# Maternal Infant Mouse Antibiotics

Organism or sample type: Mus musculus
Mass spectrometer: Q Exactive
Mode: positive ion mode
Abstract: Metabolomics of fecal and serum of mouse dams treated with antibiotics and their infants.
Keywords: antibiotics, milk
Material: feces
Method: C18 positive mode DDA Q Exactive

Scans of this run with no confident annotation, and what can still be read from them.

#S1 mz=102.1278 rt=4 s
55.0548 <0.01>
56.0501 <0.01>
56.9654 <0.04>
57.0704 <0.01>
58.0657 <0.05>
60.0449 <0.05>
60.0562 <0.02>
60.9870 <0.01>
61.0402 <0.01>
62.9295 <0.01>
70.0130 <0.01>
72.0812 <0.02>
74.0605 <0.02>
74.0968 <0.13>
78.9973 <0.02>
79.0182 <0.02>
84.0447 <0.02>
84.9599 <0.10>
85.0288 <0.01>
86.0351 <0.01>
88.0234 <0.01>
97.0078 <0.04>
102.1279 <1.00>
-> Likely formula C6H15N ([M+H]+, ion C6H16N+).

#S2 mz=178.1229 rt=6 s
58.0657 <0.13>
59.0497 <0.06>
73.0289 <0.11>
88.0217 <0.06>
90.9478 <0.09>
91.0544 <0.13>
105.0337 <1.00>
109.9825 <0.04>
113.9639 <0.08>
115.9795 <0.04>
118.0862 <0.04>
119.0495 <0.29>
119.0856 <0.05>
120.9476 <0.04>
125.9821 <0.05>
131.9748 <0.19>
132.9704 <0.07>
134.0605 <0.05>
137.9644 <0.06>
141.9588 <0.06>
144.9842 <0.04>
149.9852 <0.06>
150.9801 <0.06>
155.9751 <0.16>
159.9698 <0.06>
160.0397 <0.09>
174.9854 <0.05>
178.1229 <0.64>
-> Tentative composition C11H16NO+.
Peak formulas, by exact mass: 58.0657 = C3H8N+ loss of C8H8O; 59.0497 = C3H7O+ loss of C8H9N; 91.0544 = C7H7+ loss of C4H9NO; 105.0337 = C7H5O+ loss of C4H11N; 119.0495 = C8H7O+ loss of C3H9N; 119.0856 = C9H11+ loss of C2H5NO; 134.0605 = C8H8NO+ loss of C3H8; 178.1229 = C11H16NO+ precursor
Ranked candidates for C11H16NO [M]+: trimethyl(phenacyl)azanium, C[N+](C)(C)CC(=O)c1ccccc1 (10%); other (90%)

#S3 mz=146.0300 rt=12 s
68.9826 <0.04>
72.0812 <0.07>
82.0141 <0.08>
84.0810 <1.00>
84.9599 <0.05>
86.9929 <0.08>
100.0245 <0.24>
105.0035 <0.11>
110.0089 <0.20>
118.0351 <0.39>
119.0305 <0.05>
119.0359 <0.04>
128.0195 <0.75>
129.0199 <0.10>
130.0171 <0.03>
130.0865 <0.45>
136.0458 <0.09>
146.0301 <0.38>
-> Likely magnesium adduct ion: MgC3H8NO4+.

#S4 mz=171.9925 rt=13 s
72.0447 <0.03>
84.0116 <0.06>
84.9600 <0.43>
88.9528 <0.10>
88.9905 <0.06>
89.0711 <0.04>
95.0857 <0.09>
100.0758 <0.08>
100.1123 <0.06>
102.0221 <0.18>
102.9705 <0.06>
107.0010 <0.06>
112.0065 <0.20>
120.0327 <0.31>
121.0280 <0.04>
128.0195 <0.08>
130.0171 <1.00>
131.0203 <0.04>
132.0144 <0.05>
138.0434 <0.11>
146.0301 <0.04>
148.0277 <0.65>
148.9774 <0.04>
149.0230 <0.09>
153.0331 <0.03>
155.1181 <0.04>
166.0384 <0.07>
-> Likely inorganic or metal-containing ion. A better scan would help confirm this.

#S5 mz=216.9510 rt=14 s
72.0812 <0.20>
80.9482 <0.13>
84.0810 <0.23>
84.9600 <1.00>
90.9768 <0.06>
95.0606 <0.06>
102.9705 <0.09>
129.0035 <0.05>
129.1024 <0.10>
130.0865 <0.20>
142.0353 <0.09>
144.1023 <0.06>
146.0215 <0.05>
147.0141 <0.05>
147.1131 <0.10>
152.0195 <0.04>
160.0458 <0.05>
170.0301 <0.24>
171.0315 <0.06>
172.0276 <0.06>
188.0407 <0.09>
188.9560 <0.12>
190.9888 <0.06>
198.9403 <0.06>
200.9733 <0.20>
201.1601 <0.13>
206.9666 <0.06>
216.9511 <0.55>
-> Likely inorganic or metal-containing ion. A better scan would help confirm this.

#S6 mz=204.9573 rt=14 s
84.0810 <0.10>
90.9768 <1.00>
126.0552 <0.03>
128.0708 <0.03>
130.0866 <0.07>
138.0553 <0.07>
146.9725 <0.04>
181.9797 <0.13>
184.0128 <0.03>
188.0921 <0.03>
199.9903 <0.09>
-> Likely inorganic or metal-containing ion. A better scan would help confirm this.

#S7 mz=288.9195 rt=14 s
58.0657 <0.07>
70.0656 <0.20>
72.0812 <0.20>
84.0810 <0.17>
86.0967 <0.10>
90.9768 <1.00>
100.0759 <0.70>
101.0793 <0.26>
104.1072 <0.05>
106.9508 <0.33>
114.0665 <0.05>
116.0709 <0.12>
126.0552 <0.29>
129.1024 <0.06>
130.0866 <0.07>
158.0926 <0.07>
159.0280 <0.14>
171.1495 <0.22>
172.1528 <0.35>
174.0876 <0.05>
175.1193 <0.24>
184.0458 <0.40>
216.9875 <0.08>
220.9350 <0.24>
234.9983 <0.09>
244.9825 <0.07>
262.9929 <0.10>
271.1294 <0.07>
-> Low-mass fragments fit 86.0967 C5H12N+, 84.0810 C5H10N+, 72.0812 C4H10N+, 70.0656 C4H8N+, 58.0657 C3H8N+.

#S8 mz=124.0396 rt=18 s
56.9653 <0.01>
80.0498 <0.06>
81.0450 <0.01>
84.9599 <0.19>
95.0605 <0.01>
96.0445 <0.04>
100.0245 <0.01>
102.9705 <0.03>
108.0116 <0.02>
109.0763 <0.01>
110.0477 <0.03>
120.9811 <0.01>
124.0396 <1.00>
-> Ion formula C6H6NO2+; adduct and structure open.

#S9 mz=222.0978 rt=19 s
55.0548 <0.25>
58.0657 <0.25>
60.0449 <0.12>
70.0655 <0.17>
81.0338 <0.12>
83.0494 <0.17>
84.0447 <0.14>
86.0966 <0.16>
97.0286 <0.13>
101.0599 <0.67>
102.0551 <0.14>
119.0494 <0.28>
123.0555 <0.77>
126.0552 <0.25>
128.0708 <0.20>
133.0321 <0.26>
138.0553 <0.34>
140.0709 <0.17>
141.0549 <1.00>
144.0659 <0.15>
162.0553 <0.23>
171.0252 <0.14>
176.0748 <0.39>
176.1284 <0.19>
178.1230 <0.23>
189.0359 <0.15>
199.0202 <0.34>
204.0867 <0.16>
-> Tentative composition C8H16NO6+.
Peak formulas, by exact mass: 55.0548 = C4H7+ loss of C4H9NO6; 58.0657 = C3H8N+ loss of C5H8O6; 60.0449 = C2H6NO+ loss of C6H10O5; 70.0655 = C4H8N+ loss of C4H8O6; 81.0338 = C5H5O+ loss of C3H11NO5; 83.0494 = C5H7O+ loss of C3H9NO5; 84.0447 = C4H6NO+ loss of C4H10O5; 86.0966 = C5H12N+ loss of C3H4O6; 97.0286 = C5H5O2+ loss of C3H11NO4; 101.0599 = C5H9O2+ loss of C3H7NO4; 102.0551 = C4H8NO2+ loss of C4H8O4; 126.0552 = C6H8NO2+ loss of C2H8O4; 128.0708 = C6H10NO2+ loss of C2H6O4; 138.0553 = C7H8NO2+ loss of CH8O4; 140.0709 = C7H10NO2+ loss of CH6O4; 141.0549 = C7H9O3+ loss of CH7NO3; 144.0659 = C6H10NO3+ loss of C2H6O3; 204.0867 = C8H14NO5+ loss of H2O

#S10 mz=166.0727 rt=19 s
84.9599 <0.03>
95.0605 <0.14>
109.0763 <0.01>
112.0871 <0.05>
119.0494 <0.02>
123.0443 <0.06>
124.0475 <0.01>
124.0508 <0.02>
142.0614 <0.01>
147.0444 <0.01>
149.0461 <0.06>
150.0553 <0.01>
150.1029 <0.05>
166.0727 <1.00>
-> Likely formula C6H7N5O ([M+H]+, ion C6H8N5O+).
Peak formulas, by exact mass: 95.0605 = C5H7N2+ loss of CHN3O; 124.0508 = C5H6N3O+ loss of CH2N2; 149.0461 = C6H5N4O+ loss of NH3; 166.0727 = C6H8N5O+ precursor
Ranked candidates for C6H7N5O [M+H]+: 7-MeG, Cn1cnc2nc(N)nc(O)c21 (11%); 9-Methylguanine, Cn1cnc2c(O)nc(N)nc21 (8%); other (81%)

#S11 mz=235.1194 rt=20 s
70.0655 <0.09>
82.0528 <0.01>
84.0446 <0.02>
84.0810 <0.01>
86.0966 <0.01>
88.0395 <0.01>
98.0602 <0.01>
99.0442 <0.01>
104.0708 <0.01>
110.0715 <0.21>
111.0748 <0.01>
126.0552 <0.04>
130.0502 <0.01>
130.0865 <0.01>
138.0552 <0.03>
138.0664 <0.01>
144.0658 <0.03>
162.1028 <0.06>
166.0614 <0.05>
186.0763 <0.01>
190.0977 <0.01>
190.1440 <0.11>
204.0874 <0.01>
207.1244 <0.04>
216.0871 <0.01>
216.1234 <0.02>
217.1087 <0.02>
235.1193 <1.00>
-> Likely Cyclo(his-pro), O=C1C(Cc2cnc[nH]2)N=C(O)C2CCCN12 (C11H14N4O2, [M+H]+).
Peak formulas, by exact mass: 70.0655 = C4H8N+ pyrrolinium (proline/pyrrolidine immonium); 84.0446 = C4H6NO+ loss of C7H9N3O; 84.0810 = C5H10N+ loss of C6H5N3O2; 86.0966 = C5H12N+ loss of C6H3N3O2; 88.0395 = C3H6NO2+ loss of C8H9N3; 98.0602 = C5H8NO+ loss of C6H7N3O; 99.0442 = C5H7O2+ loss of C6H8N4; 104.0708 = C4H10NO2+ loss of C7H5N3; 110.0715 = C5H8N3+ histidine immonium; 126.0552 = C6H8NO2+ loss of C5H7N3; 130.0865 = C6H12NO2+ loss of C5H3N3; 138.0552 = C7H8NO2+ loss of C4H7N3; 138.0664 = C6H8N3O+ loss of C5H7NO; 162.1028 = C9H12N3+ loss of C2H3NO2; 166.0614 = C7H8N3O2+ loss of C4H7N; 190.0977 = C10H12N3O+ loss of CH3NO; 207.1244 = C10H15N4O+ loss of CO; 217.1087 = C11H13N4O+ loss of H2O; 235.1193 = C11H15N4O2+ precursor
Ranked candidates for C11H14N4O2 [M+H]+: Cyclo(his-pro), O=C1C(Cc2cnc[nH]2)N=C(O)C2CCCN12 (79%); other (21%)

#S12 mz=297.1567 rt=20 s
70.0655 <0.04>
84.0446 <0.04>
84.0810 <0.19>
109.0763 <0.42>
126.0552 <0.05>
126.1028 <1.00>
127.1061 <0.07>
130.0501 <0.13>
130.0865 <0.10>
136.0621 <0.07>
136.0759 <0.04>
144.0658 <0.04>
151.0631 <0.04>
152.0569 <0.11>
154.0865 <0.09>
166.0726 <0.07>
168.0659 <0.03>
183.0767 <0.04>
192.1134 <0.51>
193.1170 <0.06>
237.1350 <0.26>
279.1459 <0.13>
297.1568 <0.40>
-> Neutral losses: H2O to 279.1459, C2H4O2 to 237.1350. Tentative formulas, best first: C13H21N4O4+ (score 0.62, explains 81%). The first would be C13H20N4O4 as [M+H]+. Assuming C13H21N4O4+: fragments: 279.1459 C13H19N4O3+, 237.1350 C11H17N4O2+, 192.1134 C10H14N3O+, 154.0865 C8H12NO2+, 144.0658 C6H10NO3+, 130.0865 C6H12NO2+, 130.0501 C5H8NO3+, 126.1028 C6H12N3+, 126.0552 C6H8NO2+, 109.0763 C6H9N2+, 84.0810 C5H10N+, 84.0446 C4H6NO+.

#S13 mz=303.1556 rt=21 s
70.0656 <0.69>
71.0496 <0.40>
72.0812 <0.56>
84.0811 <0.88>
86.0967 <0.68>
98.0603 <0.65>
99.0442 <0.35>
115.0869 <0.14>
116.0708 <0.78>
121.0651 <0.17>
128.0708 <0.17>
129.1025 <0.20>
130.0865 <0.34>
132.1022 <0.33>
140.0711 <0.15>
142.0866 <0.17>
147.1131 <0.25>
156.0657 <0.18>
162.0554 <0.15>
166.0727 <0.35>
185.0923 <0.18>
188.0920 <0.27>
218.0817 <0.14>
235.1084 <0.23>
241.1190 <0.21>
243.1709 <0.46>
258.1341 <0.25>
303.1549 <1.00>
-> Tentative composition C13H23N2O6+.
Peak formulas, by exact mass: 70.0656 = C4H8N+; 71.0496 = C4H7O+; 72.0812 = C4H10N+; 84.0811 = C5H10N+; 86.0967 = C5H12N+; 98.0603 = C5H8NO+; 99.0442 = C5H7O2+; 115.0869 = C5H11N2O+ loss of C8H12O5; 116.0708 = C5H10NO2+ loss of C8H13NO4; 121.0651 = C8H9O+ loss of C5H14N2O5; 128.0708 = C6H10NO2+ loss of C7H13NO4; 129.1025 = C6H13N2O+ loss of C7H10O5; 130.0865 = C6H12NO2+ loss of C7H11NO4; 132.1022 = C6H14NO2+ loss of C7H9NO4; 140.0711 = C7H10NO2+ loss of C6H13NO4; 142.0866 = C7H12NO2+ loss of C6H11NO4; 147.1131 = C6H15N2O2+ loss of C7H8O4; 156.0657 = C7H10NO3+ loss of C6H13NO3; 162.0554 = C9H8NO2+ loss of C4H15NO4; 185.0923 = C8H13N2O3+ loss of C5H10O3; 188.0920 = C8H14NO4+ loss of C5H9NO2; 218.0817 = C12H12NO3+ loss of CH11NO3; 235.1084 = C12H15N2O3+ loss of CH8O3; 241.1190 = C11H17N2O4+ loss of C2H6O2; 258.1341 = C12H20NO5+ loss of CH3NO; 303.1549 = C13H23N2O6+ precursor

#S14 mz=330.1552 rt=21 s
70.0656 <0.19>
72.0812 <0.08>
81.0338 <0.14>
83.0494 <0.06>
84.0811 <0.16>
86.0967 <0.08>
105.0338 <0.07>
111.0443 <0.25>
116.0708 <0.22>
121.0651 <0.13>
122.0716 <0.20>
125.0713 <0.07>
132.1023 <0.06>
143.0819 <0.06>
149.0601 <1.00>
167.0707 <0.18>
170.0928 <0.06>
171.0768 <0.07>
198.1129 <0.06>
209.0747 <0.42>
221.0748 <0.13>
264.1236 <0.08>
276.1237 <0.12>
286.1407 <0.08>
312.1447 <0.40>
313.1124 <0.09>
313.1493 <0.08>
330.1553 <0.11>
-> Tentative composition C15H24NO7+.
Peak formulas, by exact mass: 70.0656 = C4H8N+; 72.0812 = C4H10N+; 81.0338 = C5H5O+; 83.0494 = C5H7O+; 84.0811 = C5H10N+; 86.0967 = C5H12N+; 105.0338 = C7H5O+; 111.0443 = C6H7O2+; 116.0708 = C5H10NO2+; 121.0651 = C8H9O+; 132.1023 = C6H14NO2+ loss of C9H10O5; 149.0601 = C9H9O2+ loss of C6H15NO5; 167.0707 = C9H11O3+ loss of C6H13NO4; 198.1129 = C10H16NO3+ loss of C5H8O4; 264.1236 = C14H18NO4+ loss of CH6O3; 276.1237 = C15H18NO4+ loss of 3 H2O; 312.1447 = C15H22NO6+ loss of H2O; 330.1553 = C15H24NO7+ precursor

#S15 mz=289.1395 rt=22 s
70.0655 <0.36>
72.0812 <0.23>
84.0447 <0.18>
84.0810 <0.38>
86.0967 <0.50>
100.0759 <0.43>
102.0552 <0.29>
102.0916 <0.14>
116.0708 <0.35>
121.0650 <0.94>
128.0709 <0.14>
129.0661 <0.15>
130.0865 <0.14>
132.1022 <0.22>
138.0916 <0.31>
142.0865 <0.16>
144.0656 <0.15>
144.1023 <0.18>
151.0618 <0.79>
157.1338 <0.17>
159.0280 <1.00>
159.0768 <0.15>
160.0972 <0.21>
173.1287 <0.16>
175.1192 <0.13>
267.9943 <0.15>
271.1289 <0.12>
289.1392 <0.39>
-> Likely formula C12H20N2O6 ([M+H]+, ion C12H21N2O6+). Likely class: Carboxylic acids and derivatives. A better scan would help confirm this.
Peak formulas, by exact mass: 70.0655 = C4H8N+; 72.0812 = C4H10N+; 84.0447 = C4H6NO+; 84.0810 = C5H10N+; 86.0967 = C5H12N+; 100.0759 = C5H10NO+ loss of C7H11NO5; 102.0552 = C4H8NO2+ loss of C8H13NO4; 102.0916 = C5H12NO+ loss of C7H9NO5; 116.0708 = C5H10NO2+ loss of C7H11NO4; 121.0650 = C8H9O+ loss of C4H12N2O5; 128.0709 = C6H10NO2+ loss of C6H11NO4; 129.0661 = C5H9N2O2+ loss of C7H12O4; 130.0865 = C6H12NO2+ loss of C6H9NO4; 132.1022 = C6H14NO2+ loss of C6H7NO4; 138.0916 = C8H12NO+ loss of C4H9NO5; 142.0865 = C7H12NO2+ loss of C5H9NO4; 144.0656 = C6H10NO3+ loss of C6H11NO3; 144.1023 = C7H14NO2+ loss of C5H7NO4; 157.1338 = C8H17N2O+ loss of C4H4O5; 159.0768 = C6H11N2O3+ loss of C6H10O3; 160.0972 = C7H14NO3+ loss of C5H7NO3; 173.1287 = C8H17N2O2+ loss of C4H4O4; 271.1289 = C12H19N2O5+ loss of H2O; 289.1392 = C12H21N2O6+ precursor
